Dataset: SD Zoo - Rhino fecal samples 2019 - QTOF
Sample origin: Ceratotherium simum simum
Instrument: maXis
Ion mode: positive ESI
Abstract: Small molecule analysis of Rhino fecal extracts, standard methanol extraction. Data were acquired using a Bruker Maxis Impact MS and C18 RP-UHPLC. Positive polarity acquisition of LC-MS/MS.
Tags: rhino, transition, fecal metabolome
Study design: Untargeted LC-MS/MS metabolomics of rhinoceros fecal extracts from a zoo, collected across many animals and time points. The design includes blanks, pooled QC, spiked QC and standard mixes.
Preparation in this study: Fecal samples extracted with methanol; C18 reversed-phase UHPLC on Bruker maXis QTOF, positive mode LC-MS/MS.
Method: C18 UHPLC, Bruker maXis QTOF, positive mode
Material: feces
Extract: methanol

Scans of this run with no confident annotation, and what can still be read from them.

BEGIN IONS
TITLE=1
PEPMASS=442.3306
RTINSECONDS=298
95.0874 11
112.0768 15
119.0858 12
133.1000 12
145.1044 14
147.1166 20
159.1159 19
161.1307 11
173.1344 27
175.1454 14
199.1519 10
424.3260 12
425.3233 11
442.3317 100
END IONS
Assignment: Small ions: 119.0858 C9H11+.

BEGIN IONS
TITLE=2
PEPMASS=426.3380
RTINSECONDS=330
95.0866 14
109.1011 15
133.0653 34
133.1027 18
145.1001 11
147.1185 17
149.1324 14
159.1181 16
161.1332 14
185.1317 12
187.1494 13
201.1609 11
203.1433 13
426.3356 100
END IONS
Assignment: Small ions: 161.1332 C12H17+, 149.1324 C11H17+, 109.1011 C8H13+.

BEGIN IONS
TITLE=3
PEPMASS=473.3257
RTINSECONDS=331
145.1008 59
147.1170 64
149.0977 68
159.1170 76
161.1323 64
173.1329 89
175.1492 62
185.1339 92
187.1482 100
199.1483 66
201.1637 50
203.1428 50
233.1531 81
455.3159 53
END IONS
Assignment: Ion C29H45O5+, likely [M+H]+ of C29H44O5; structure open.
Annotated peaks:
  455.3159 = C29H43O4+ (H2O lost)
  203.1428 = C14H19O+
  201.1637 = C15H21+
  199.1483 = C15H19+
  187.1482 = C14H19+
  185.1339 = C14H17+
  175.1492 = C13H19+
  173.1329 = C13H17+
  161.1323 = C12H17+
  159.1170 = C12H15+
  147.1170 = C11H15+
  145.1008 = C11H13+

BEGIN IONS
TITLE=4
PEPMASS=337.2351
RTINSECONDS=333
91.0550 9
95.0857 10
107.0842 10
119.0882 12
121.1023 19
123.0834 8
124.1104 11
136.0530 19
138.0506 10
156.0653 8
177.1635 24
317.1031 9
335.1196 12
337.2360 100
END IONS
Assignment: Tentative composition C18H34NaO4+.

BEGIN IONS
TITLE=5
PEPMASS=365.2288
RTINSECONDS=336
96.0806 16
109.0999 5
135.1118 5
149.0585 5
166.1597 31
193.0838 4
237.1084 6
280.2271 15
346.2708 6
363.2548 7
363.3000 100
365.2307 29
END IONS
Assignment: Small ions: 166.1597 C11H20N+, 96.0806 C6H10N+.

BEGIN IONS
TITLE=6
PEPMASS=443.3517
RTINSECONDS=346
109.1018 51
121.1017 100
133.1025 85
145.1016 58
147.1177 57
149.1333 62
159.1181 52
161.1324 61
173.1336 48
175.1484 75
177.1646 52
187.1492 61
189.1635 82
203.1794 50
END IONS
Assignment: Ion C29H47O3+, likely [M+H]+ of C29H46O3; structure open.
Annotated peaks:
  203.1794 = C15H23+
  189.1635 = C14H21+
  187.1492 = C14H19+
  177.1646 = C13H21+
  175.1484 = C13H19+
  173.1336 = C13H17+
  161.1324 = C12H17+
  159.1181 = C12H15+
  149.1333 = C11H17+
  147.1177 = C11H15+
  145.1016 = C11H13+
  133.1025 = C10H13+
  121.1017 = C9H13+
  109.1018 = C8H13+

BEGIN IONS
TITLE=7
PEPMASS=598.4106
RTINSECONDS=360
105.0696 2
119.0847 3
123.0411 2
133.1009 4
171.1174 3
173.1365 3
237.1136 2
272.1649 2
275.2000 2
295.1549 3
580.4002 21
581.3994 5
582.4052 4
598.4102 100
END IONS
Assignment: Tentative composition C36H56NO6+.
Annotated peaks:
  598.4102 = C36H56NO6+ precursor
  580.4002 = C36H54NO5+ (H2O lost)
  295.1549 = C16H23O5+
  272.1649 = C17H22NO2+
  237.1136 = C13H17O4+
  171.1174 = C13H15+
  133.1009 = C10H13+
  105.0696 = C8H9+

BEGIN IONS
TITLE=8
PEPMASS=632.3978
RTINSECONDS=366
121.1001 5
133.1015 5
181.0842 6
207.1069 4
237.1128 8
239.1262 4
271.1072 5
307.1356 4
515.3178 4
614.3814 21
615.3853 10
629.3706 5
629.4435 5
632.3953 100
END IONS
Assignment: Small ions: 133.1015 C10H13+.

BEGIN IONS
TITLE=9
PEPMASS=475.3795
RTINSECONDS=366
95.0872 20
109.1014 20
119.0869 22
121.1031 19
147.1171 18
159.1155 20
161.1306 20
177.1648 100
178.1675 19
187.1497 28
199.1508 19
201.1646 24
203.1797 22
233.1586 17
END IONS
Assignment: The ion is C30H51O4+.

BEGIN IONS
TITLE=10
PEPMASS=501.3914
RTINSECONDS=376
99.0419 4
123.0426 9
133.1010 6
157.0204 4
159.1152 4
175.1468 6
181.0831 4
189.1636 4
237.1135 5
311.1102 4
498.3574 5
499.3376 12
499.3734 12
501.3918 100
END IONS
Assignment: Small ions: 133.1010 C10H13+.

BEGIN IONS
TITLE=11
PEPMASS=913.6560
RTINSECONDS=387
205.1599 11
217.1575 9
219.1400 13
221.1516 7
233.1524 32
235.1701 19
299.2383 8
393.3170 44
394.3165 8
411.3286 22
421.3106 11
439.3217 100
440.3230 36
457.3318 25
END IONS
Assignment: Tentative composition C58H89O8+. This ion alone may not settle the call.
Annotated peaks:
  457.3318 = C29H45O4+
  439.3217 = C29H43O3+
  421.3106 = C29H41O2+
  393.3170 = C28H41O+
  299.2383 = C21H31O+
  235.1701 = C15H23O2+
  205.1599 = C14H21O+

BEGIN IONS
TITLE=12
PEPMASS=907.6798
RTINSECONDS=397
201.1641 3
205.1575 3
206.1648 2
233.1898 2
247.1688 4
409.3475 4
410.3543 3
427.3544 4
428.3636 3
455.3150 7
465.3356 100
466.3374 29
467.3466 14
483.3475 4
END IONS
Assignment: Tentative composition C58H92NaO6+.
Annotated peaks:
  465.3356 = C29H46NaO3+
  455.3150 = C27H44NaO4+
  409.3475 = C29H45O+

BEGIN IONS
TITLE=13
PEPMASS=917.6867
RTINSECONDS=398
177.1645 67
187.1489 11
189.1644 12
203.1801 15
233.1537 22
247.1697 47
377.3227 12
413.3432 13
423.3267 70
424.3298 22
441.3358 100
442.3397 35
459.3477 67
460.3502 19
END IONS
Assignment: The ion is C58H93O8+.
Annotated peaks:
  459.3477 = C29H47O4+
  423.3267 = C29H43O2+
  413.3432 = C28H45O2+
  247.1697 = C16H23O2+
  233.1537 = C15H21O2+
  203.1801 = C15H23+
  189.1644 = C14H21+
  187.1489 = C14H19+
  177.1645 = C13H21+

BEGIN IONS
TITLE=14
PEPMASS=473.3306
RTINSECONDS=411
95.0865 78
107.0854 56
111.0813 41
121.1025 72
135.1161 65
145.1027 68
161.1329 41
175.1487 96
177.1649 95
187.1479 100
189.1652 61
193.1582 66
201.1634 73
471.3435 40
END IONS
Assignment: Small ions: 161.1329 C12H17+, 111.0813 C7H11O+, 107.0854 C8H11+.

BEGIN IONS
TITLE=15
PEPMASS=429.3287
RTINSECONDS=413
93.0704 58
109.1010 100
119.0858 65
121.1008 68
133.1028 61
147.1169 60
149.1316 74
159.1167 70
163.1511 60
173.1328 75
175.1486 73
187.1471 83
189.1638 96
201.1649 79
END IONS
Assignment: Small ions: 173.1328 C13H17+, 159.1167 C12H15+, 147.1169 C11H15+, 119.0858 C9H11+, 109.1010 C8H13+, 93.0704 C7H9+.

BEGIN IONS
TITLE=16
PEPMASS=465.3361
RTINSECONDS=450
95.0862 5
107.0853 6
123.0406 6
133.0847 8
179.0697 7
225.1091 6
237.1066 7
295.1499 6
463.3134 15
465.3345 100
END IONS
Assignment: Tentative composition C29H46NaO3+. This ion alone may not settle the call.

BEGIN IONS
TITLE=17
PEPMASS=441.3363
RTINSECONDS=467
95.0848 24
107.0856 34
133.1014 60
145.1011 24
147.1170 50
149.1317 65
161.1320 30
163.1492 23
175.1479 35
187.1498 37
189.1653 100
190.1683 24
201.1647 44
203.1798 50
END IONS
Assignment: The ion is C29H45O3+.
Annotated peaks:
  203.1798 = C15H23+
  201.1647 = C15H21+
  175.1479 = C13H19+
  163.1492 = C12H19+
  161.1320 = C12H17+
  147.1170 = C11H15+
  145.1011 = C11H13+
  133.1014 = C10H13+
  107.0856 = C8H11+
